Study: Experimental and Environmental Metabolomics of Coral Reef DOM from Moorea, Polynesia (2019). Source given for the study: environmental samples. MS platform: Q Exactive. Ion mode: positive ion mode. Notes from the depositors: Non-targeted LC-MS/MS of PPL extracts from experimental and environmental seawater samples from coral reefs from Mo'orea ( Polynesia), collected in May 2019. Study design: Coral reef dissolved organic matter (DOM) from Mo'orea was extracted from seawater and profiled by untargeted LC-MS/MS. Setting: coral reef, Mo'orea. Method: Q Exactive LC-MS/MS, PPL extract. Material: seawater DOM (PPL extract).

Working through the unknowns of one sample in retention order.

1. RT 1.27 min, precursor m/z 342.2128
m/z 87.044 18 C4H7O2+ | 89.060 57 C4H9O2+ | 103.039 100 C4H7O3+ | 131.071 16 C6H11O3+ | 133.086 30 | 147.065 9 C6H11O4+ | 163.097 10 C7H15O4+ | 175.097 17 C8H15O4+ | 177.113 17 C8H17O4+ | 217.105 82 | 251.149 9 C11H23O6+ (loss of C3H9NO2) | 269.160 10 C11H25O7+ (loss of C3H7NO) | 279.146 8 | 290.948 7 | 297.155 73 C12H25O8+ (loss of C2H7N) | 325.129 11 | 325.164 11 | 342.212 11 precursor
Annotation: [M+NH4]+ of C14H28O8; a weak lead is CCOC(=O)COCCOCCOCCOCCOCCO or something close to it.
Structure candidates for C14H28O8 [M+NH4]+, most likely first: 42% CCOC(=O)COCCOCCOCCOCCOCCO | 58% none of these

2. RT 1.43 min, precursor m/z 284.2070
m/z 87.044 7 C4H7O2+ | 89.060 71 C4H9O2+ | 90.063 4 | 99.044 7 C5H7O2+ | 103.039 21 C4H7O3+ | 103.075 5 C5H11O2+ | 117.055 8 C5H9O3+ | 133.086 55 | 134.089 5 | 147.065 6 C6H11O4+ | 151.097 6 C6H15O4+ | 177.112 9 | 195.124 4 C8H19O5+ (loss of C4H11NO) | 221.101 7 | 221.120 4 | 239.149 100 C10H23O6+ (loss of C2H7N) | 249.113 4 | 249.149 5
Annotation: C12H30NO6+; most likely C12H26O6 as [M+NH4]+. No structure assigned.

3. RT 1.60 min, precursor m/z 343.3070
m/z 83.086 2 | 100.112 42 C6H14N+ | 117.139 2 | 127.087 1 | 139.087 1 | 209.165 19 | 210.149 1 | 226.192 1 | 227.176 7 C12H23N2O2+ | 325.297 2 | 326.279 1 | 343.307 100 precursor
Annotation: [M+H]+ of C18H38N4O2; best candidate, uncertain: N,N'-bis(6-aminohexyl)hexanediamide, NCCCCCCNC(=O)CCCCC(=O)NCCCCCCN.
Structure candidates for C18H38N4O2 [M+H]+, most likely first: 58% N,N'-bis(6-aminohexyl)hexanediamide, NCCCCCCNC(=O)CCCCC(=O)NCCCCCCN | 42% none of these

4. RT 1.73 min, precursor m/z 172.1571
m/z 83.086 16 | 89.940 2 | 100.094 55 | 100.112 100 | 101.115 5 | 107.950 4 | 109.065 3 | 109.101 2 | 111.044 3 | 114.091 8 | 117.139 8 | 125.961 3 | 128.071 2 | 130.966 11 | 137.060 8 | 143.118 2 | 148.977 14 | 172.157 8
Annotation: Small ions: 117.139 C6H17N2+, 114.091 C6H12NO+, 100.112 C6H14N+.

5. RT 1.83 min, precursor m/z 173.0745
m/z 99.092 2 | 100.076 5 C5H10NO+ (loss of C2H3NS) | 100.112 2 | 101.115 1 | 117.012 18 C3H5N2OS+ (loss of C4H8) | 117.102 1 | 127.075 1 | 128.107 40 | 145.043 62 C5H9N2OS+ (loss of C2H4) | 149.941 1 | 149.961 1 | 156.102 27 | 173.074 100 precursor
Annotation: Tentative composition C7H13N2OS+.
Structure candidates for C7H12N2OS [M+H]+, most likely first: 16% 3-ethyl-2-ethylimino-1,3-thiazolidin-4-one, CCN=C1SCC(=O)N1CC | 84% none of these

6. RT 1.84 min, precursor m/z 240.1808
m/z 89.060 48 C4H9O2+ | 90.063 2 | 103.039 3 | 107.070 4 C4H11O3+ | 133.086 30 | 134.089 1 | 151.097 5 C6H15O4+ (loss of C4H11NO) | 177.112 6 C8H17O4+ (loss of C2H9NO) | 195.123 100 C8H19O5+ (loss of C2H7N) | 240.181 1 precursor
Annotation: [M+NH4]+ of C10H22O5, probably 3,6,9,12-Tetraoxatetradecan-1-ol, CCOCCOCCOCCOCCO.
Structure candidates for C10H22O5 [M+NH4]+, most likely first: 73% 3,6,9,12-Tetraoxatetradecan-1-ol, CCOCCOCCOCCOCCO | 27% none of these

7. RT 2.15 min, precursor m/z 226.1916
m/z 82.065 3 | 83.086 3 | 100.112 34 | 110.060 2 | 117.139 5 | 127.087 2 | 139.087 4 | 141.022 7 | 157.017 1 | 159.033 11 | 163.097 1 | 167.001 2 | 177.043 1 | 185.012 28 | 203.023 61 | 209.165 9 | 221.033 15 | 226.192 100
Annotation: Ion formula C12H24N3O+; adduct and structure open. This scan alone may not settle the call.

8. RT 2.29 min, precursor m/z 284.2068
m/z 87.044 4 | 89.060 60 C4H9O2+ | 99.044 3 | 103.039 14 C4H7O3+ | 103.075 4 | 107.070 1 | 117.055 3 | 119.070 1 | 133.086 55 | 147.065 2 | 151.097 5 C6H15O4+ | 177.112 9 | 191.092 2 | 195.123 4 | 221.102 5 | 239.149 100 C10H23O6+ (loss of C2H7N) | 284.207 2 precursor
Annotation: [M+NH4]+ of C12H26O6; best candidate, uncertain: 3,6,9,12,15-Pentaoxaheptadecan-1-ol, CCOCCOCCOCCOCCOCCO.
Structure candidates for C12H26O6 [M+NH4]+, most likely first: 54% 3,6,9,12,15-Pentaoxaheptadecan-1-ol, CCOCCOCCOCCOCCOCCO | 46% none of these

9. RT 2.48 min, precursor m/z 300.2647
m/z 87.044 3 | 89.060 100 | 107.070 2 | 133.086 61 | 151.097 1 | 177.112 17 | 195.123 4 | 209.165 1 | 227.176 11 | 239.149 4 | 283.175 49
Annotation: Small ions: 89.060 C4H9O2+. Possible markers: 89.060 (polyethylene glycol unit).

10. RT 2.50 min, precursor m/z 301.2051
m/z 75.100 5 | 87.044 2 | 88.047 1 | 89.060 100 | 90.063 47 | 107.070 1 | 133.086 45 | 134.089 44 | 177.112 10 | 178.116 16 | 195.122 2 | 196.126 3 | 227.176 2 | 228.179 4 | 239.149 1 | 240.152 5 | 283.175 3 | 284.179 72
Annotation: Tentative composition C12H30NO7+. What was isolated is the M+1 isotope of that ion.

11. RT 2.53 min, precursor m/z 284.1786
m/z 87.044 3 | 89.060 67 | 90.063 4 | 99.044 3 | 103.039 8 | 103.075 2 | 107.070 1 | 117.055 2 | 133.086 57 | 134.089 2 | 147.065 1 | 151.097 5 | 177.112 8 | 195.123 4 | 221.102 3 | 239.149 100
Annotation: [M+H]+ of C12H26O7, probably Hexaethylene glycol, OCCOCCOCCOCCOCCOCCO. What was isolated is the M+1 isotope of that ion.

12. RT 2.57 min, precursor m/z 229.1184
m/z 84.045 65 C4H6NO+ | 86.097 2 | 114.091 61 C6H12NO+ | 115.095 67 | 116.071 4 | 116.097 37 | 118.086 50 C5H12NO2+ | 138.091 9 C8H12NO+ (loss of C2H5NO3) | 155.118 9 C8H15N2O+ (loss of C2H2O3) | 183.113 100 C9H15N2O2+ (loss of CH2O2) | 211.109 3 | 212.129 1 | 229.119 11 precursor
Annotation: [M+H]+ of C10H16N2O4; a weak lead is Pyroglutamylvaline, CC(C)C(NC(=O)C1CCC(=O)N1)C(=O)O or something close to it. Class: Carboxylic acids and derivatives.

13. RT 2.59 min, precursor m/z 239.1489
m/z 84.960 15 | 87.044 1 | 89.060 100 C4H9O2+ | 102.970 2 | 107.070 2 | 126.091 2 | 133.086 42 | 151.097 3 | 170.049 3 | 177.112 3 | 188.059 8 | 195.123 3 | 198.044 12 | 204.095 3 | 206.070 1 | 216.055 42 | 234.065 5 | 239.149 8 precursor
Annotation: [M+H]+ of C10H22O6; best candidate, uncertain: pentaethylene glycol, OCCOCCOCCOCCOCCO. Class: Organooxygen compounds.
Structure candidates for C10H22O6 [M+H]+, most likely first: 65% pentaethylene glycol, OCCOCCOCCOCCOCCO | 35% none of these

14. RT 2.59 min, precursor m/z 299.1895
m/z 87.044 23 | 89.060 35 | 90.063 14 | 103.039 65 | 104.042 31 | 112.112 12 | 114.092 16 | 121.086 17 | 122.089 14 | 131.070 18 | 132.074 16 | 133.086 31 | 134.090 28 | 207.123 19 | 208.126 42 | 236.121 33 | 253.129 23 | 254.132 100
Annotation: Tentative composition C12H28NO7+. What was isolated is the M+1 isotope of that ion.

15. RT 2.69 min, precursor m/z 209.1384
m/z 87.044 2 | 89.060 67 C4H9O2+ | 93.070 1 | 100.112 4 | 101.023 3 | 102.027 2 | 103.075 100 C5H11O2+ | 107.070 1 | 121.086 2 | 133.086 22 | 139.087 1 | 147.102 6 C7H15O3+ (loss of C2H6O2) | 149.096 2 | 165.113 2 | 174.084 4 | 177.112 1 | 209.138 6 precursor
Annotation: [M+H]+ of C9H20O5, probably COCCOCCOCCOCCO. Class: Organooxygen compounds.
Structure candidates for C9H20O5 [M+H]+, most likely first: 82% COCCOCCOCCOCCO | 18% none of these

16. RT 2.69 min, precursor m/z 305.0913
m/z 81.070 5 C6H9+ | 97.005 100 CH6O3P+ | 99.080 10 C6H11O+ | 111.021 87 C2H8O3P+ | 177.067 3 | 191.083 6 C8H16O3P+ | 195.078 52 C7H16O4P+ | 209.094 24 C8H18O4P+ (loss of CH5O3P) | 305.093 16 precursor
Annotation: Tentative composition C9H23O7P2+. Class: Organic phosphonic acids and derivatives.

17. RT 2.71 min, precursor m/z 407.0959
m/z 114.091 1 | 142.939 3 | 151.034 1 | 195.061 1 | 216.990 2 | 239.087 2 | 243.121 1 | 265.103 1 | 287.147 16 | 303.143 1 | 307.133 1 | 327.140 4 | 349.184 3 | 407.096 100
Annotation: Tentative composition C17H20NaO10+. This ion alone may not settle the call.

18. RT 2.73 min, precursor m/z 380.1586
m/z 89.060 60 C4H9O2+ | 133.086 42 | 177.112 14 C8H17O4+ | 195.123 3 | 239.149 3 | 283.175 100 C12H27O7+ (loss of H3NO3S) | 300.202 3
Annotation: [M+NH4]+ of C12H26O10S; best candidate, uncertain: O=S(=O)(O)OCCOCCOCCOCCOCCOCCO. Class: Organic sulfuric acids and derivatives.
Structure candidates for C12H26O10S [M+NH4]+, most likely first: 51% O=S(=O)(O)OCCOCCOCCOCCOCCOCCO | 49% none of these

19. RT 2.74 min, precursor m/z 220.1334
m/z 87.044 1 | 91.054 100 C7H7+ | 120.081 15 C8H10N+ | 128.071 6 C6H10NO2+ (loss of C7H8) | 174.128 2 | 185.081 1 | 202.123 7 C13H16NO+ (loss of H2O) | 220.133 89 precursor
Annotation: [M+H]+ of C13H17NO2; a weak lead is 1-benzylpiperidine-3-carboxylic acid, O=C(O)C1CCCN(Cc2ccccc2)C1 or something close to it.
Structure candidates for C13H17NO2 [M+H]+, most likely first: 35% 1-benzylpiperidine-3-carboxylic acid, O=C(O)C1CCCN(Cc2ccccc2)C1 | 65% none of these

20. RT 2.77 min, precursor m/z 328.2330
m/z 87.044 11 C4H7O2+ | 89.060 96 C4H9O2+ | 99.044 5 C5H7O2+ | 102.128 9 | 103.039 69 C4H7O3+ | 103.075 11 C5H11O2+ | 133.086 74 | 147.065 5 C6H11O4+ | 163.097 4 C7H15O4+ | 177.112 25 C8H17O4+ | 191.092 5 | 195.123 5 C8H19O5+ | 235.118 4 | 239.149 5 C10H23O6+ (loss of C4H11NO) | 265.128 14 | 283.175 100 C12H27O7+ (loss of C2H7N) | 311.134 4 | 328.233 5 precursor
Annotation: C14H34NO7+; most likely C14H30O7 as [M+NH4]+. No structure assigned. Class: Organooxygen compounds.
Structure candidates for C14H30O7 [M+NH4]+, most likely first: 38% CCOCCOCCOCCOCCOCCOCCO | 4% CCC(O)COCCOCCOCCOCCOCCO | 58% none of these

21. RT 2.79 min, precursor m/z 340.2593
m/z 83.086 1 | 100.112 45 C6H14N+ | 117.139 1 | 209.165 25 C12H21N2O+ | 227.176 100 C12H23N2O2+
Annotation: Tentative composition C18H34N3O3+.
Structure candidates for C18H33N3O3 [M+H]+, most likely first: 11% O=C1CCCCCNC(=O)CCCCC(=O)NCCCCCCN1 (in silico) | 9% O=C1CCCCCNC(=O)CCCCCNC(=O)CCCCCN1 | 80% none of these

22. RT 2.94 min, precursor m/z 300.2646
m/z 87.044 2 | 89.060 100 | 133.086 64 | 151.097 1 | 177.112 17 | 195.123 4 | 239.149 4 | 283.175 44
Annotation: Small ions: 89.060 C4H9O2+. Possible markers: 89.060 (polyethylene glycol unit).

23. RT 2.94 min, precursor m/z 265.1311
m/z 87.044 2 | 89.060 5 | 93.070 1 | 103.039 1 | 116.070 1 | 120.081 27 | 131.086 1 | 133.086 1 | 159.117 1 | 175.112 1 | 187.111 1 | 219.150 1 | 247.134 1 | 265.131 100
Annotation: Small ions: 120.081 C8H10N+, 89.060 C4H9O2+, 87.044 C4H7O2+. Possible markers: 120.081 (phenylalanine immonium), 89.060 (polyethylene glycol unit). Formula candidates: C10H22N2O4P+ (score 0.54, explains 79%). If right, neutral C10H21N2O4P, [M+H]+.

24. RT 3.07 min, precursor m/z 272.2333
m/z 83.086 2 | 100.112 50 C6H14N+ | 117.139 1 | 128.107 3 | 209.165 29 C12H21N2O+ (loss of C2H9NO) | 227.175 100 C12H23N2O2+ (loss of C2H7N) | 255.170 2
Annotation: Tentative composition C14H30N3O2+. This scan alone may not settle the call.

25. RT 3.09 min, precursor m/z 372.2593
m/z 87.044 7 C4H7O2+ | 89.060 100 C4H9O2+ | 103.039 37 C4H7O3+ | 103.075 4 | 117.055 2 | 131.070 3 | 133.086 92 | 147.065 6 C6H11O4+ | 177.112 24 C8H17O4+ | 191.091 3 | 221.139 5 | 235.118 2 | 239.149 7 C10H23O6+ | 279.144 6 | 283.175 6 C12H27O7+ (loss of C4H11NO) | 309.154 3 | 327.202 73 C14H31O8+ (loss of C2H7N) | 372.258 8 precursor
Annotation: C16H38NO8+; most likely C16H34O8 as [M+NH4]+. No structure assigned. Class: Organooxygen compounds.
Structure candidates for C16H34O8 [M+NH4]+, most likely first: 30% CCOCCOCCOCCOCCOCCOCCOCCO | 5% CCC(O)COCCOCCOCCOCCOCCOCCO | 65% none of these
